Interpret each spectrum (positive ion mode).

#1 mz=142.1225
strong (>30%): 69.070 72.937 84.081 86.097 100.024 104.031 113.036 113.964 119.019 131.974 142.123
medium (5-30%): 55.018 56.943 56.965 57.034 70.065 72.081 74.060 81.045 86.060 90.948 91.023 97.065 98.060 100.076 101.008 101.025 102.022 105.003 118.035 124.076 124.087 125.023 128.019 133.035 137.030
C8H16NO+; most likely C8H15NO as [M+H]+. No structure assigned. Much of the strong signal is not assigned to this ion. Eluted at 25 s.

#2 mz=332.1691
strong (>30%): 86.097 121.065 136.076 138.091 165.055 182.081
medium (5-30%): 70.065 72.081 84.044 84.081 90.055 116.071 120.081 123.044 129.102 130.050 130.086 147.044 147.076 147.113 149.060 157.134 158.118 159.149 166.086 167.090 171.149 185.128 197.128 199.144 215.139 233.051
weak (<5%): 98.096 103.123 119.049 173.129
Low-mass fragments fit 159.149 C8H19N2O+, 157.134 C8H17N2O+, 147.113 C6H15N2O2+, 147.076 C5H11N2O3+, 130.050 C5H8NO3+, 120.081 C8H10N+, 116.071 C5H10NO2+, 90.055 C3H8NO2+, 86.097 C5H12N+, 84.081 C5H10N+, 84.044 C4H6NO+, 72.081 C4H10N+, 70.065 C4H8N+. Commonly read as 120.081 (phenylalanine immonium), 86.097 (leucine or isoleucine immonium), 84.081 (lysine or pipecolate immonium), though other structures fit. No confident formula. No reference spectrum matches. Eluted at 25 s.

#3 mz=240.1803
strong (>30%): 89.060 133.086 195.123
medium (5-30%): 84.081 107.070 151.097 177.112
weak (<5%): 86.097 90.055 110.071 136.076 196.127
[M+NH4]+ of C10H22O5, probably 3,6,9,12-Tetraoxatetradecan-1-ol, CCOCCOCCOCCOCCO. Likely class: Organooxygen compounds. Eluted at 26 s.
Assigned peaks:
- 195.123 = C8H19O5+
- 177.112 = C8H17O4+
- 151.097 = C6H15O4+ (*OCCOCCOCCO)
- 107.070 = C4H11O3+ (*OCCOCCO)
- 89.060 = C4H9O2+
Possible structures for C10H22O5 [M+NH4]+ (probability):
- 3,6,9,12-Tetraoxatetradecan-1-ol, CCOCCOCCOCCOCCO (0.73)
- other (0.27)

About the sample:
Organism or sample type: Homo sapiens
Instrument: Q Exactive
Study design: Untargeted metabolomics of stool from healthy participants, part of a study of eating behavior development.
Method: C18 RP-UHPLC, Q Exactive, positive mode
Material: stool
Extract: ethanol-water (9:1)
Clinical group: healthy
Study: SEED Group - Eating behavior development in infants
